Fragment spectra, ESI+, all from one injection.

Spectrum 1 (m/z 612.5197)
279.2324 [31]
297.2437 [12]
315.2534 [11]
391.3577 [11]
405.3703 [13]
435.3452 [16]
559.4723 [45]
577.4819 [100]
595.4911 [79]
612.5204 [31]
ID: Likely formula C36H66O6 ([M+NH4]+, ion C36H70NO6+). Estimated probability 0.86. It comes off at 151 s.
Fragment ions: 612.5204 = C36H70NO6+ (precursor); 577.4819 = C36H65O5+ loss of H2O + NH3; 559.4723 = C36H63O4+ loss of 2 H2O + NH3; 391.3577 = C26H47O2+; 315.2534 = C18H35O4+; 297.2437 = C18H33O3+; 279.2324 = C18H31O2+

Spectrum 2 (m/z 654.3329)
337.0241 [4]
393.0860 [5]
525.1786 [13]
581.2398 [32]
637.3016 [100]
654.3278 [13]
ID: Tentative composition C33H54NO8P2+. This scan alone may not settle the call. It comes off at 151 s.

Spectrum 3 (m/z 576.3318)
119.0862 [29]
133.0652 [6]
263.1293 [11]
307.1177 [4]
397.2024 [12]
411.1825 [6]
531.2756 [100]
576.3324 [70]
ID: Mass differences fit C2H7N to 531.2756. Candidate ion formulas, none certain: C35H46NO6+, score 0.77. Assuming C35H46NO6+: peaks explained: 531.2756 C33H39O6+, 411.1825 C24H27O6+, 397.2024 C24H29O5+, 307.1177 C16H19O6+, 263.1293 C15H19O4+, 133.0652 C9H9O+, 119.0862 C9H11+. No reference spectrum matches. It comes off at 166 s.

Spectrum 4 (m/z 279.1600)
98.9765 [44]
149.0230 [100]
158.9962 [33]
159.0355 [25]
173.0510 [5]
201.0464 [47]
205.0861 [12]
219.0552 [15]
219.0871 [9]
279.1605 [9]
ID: Likely calcium adduct ion: CaC10H27N2O4+. Estimated probability 0.73. It comes off at 188 s.

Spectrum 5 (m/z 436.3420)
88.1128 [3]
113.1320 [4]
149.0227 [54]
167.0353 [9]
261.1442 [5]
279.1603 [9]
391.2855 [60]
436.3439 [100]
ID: Tentative composition C26H46NO4+. This spectrum alone may not be enough to confirm it. Estimated probability 0.66. It comes off at 204 s.
Fragment ions: 436.3439 = C26H46NO4+ (precursor); 391.2855 = C24H39O4+ loss of C2H7N; 279.1603 = C16H23O4+; 149.0227 = C8H5O3+; 113.1320 = C8H17+

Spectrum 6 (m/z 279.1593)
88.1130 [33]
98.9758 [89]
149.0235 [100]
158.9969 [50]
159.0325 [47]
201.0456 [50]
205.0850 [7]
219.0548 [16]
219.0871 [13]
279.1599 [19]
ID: Likely calcium adduct ion: CaC10H27N2O4+. Estimated probability 0.73. It comes off at 214 s.

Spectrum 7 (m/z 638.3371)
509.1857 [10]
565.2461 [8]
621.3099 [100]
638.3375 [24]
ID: Tentative composition C33H54NO7P2+. Estimated probability 0.59. It comes off at 274 s.
Structure candidates for C33H50O7P2 [M+NH4]+, most likely first: 0.39 CC(C)(C)c1ccc(OP2OCC3(CO2)COP(=O)(Oc2ccc(C(C)(C)C)cc2C(C)(C)C)OC3)c(C(C)(C)C)c1; 0.61 not listed
Fragment ions: 638.3375 = C33H54NO7P2+ (precursor); 621.3099 = C33H51O7P2+ loss of NH3; 565.2461 = C29H43O7P2+ loss of C4H11N; 509.1857 = C25H35O7P2+

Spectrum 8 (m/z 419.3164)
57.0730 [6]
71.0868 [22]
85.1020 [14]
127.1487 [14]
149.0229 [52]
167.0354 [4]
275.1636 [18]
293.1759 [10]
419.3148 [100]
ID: [M+H]+ of C26H42O4; probably Diisononyl phthalate, CC(C)CCCCCCOC(=O)c1ccccc1C(=O)OCCCCCCC(C)C or a near isomer. Estimated probability 0.76. It comes off at 278 s.
Structure candidates for C26H42O4 [M+H]+, most likely first: 0.76 Diisononyl phthalate, CC(C)CCCCCCOC(=O)c1ccccc1C(=O)OCCCCCCC(C)C; 0.08 Bis(3,5,5-trimethylhexyl) phthalate, CC(CCOC(=O)c1ccccc1C(=O)OCCC(C)CC(C)(C)C)CC(C)(C)C; 0.16 not listed
Fragment ions: 419.3148 = C26H43O4+ (precursor); 293.1759 = C17H25O4+; 275.1636 = C17H23O3+; 149.0229 = C8H5O3+; 127.1487 = C9H19+; 85.1020 = C6H13+

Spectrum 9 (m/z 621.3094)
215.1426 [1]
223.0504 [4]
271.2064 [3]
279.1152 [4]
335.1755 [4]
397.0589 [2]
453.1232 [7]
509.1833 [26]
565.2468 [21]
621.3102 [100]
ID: Likely formula C33H50O7P2 ([M+H]+, ion C33H51O7P2+). Class: Benzene and substituted derivatives. Estimated probability 0.93. It comes off at 296 s.
Structure candidates for C33H50O7P2 [M+H]+, most likely first: 0.30 CC(C)(C)c1ccc(OP2OCC3(CO2)COP(=O)(Oc2ccc(C(C)(C)C)cc2C(C)(C)C)OC3)c(C(C)(C)C)c1; 0.04 CC(C)(C)c1ccc(OP2(=O)OCC3(CO2)COP(=O)(c2ccc(C(C)(C)C)cc2C(C)(C)C)OC3)c(C(C)(C)C)c1 (in silico); 0.66 not listed
Fragment ions: 621.3102 = C33H51O7P2+ (precursor); 565.2468 = C29H43O7P2+ loss of C4H8; 453.1232 = C21H27O7P2+; 397.0589 = C17H19O7P2+; 335.1755 = C12H33O6P2+; 279.1152 = C15H20O3P+; 271.2064 = C19H27O+; 223.0504 = C4H17O6P2+; 215.1426 = C15H19O+

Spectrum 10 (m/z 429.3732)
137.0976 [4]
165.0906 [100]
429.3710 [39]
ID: Tentative composition C29H49O2+. This scan alone may not settle the call. Estimated probability 0.85. It comes off at 298 s.
Fragment ions: 429.3710 = C29H49O2+ (precursor); 165.0906 = C10H13O2+

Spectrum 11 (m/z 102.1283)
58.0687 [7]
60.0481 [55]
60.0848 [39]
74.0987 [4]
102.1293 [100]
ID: Tentative composition C6H16N+. It comes off at 504 s.

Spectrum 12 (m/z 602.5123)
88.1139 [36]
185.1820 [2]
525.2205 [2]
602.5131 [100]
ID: Tentative composition C36H69NNaO4+. Another ion of the same compound would help confirm this. It comes off at 505 s.

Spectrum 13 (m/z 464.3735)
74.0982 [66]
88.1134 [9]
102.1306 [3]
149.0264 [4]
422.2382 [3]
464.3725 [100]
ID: Tentative composition C28H50NO4+. This scan alone may not settle the call. It comes off at 662 s.

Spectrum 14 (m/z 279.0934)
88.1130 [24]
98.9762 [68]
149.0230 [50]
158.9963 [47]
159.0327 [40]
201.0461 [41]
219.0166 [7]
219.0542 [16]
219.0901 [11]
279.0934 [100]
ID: Ion formula C18H16OP+; adduct and structure open. Much of the strong signal is not assigned to this ion. It comes off at 1079 s.

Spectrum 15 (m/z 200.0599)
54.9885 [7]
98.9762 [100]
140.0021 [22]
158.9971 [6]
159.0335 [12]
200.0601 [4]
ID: Likely calcium adduct ion: CaC7H14NO3+. Estimated probability 0.58. It comes off at 1083 s.

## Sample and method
Sample origin: Homo sapiens
Study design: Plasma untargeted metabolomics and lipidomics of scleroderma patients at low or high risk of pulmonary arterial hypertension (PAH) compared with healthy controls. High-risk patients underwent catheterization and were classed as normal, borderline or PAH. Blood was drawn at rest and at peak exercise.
Clinical group: healthy control
Treatment: rest
Material: plasma
Method: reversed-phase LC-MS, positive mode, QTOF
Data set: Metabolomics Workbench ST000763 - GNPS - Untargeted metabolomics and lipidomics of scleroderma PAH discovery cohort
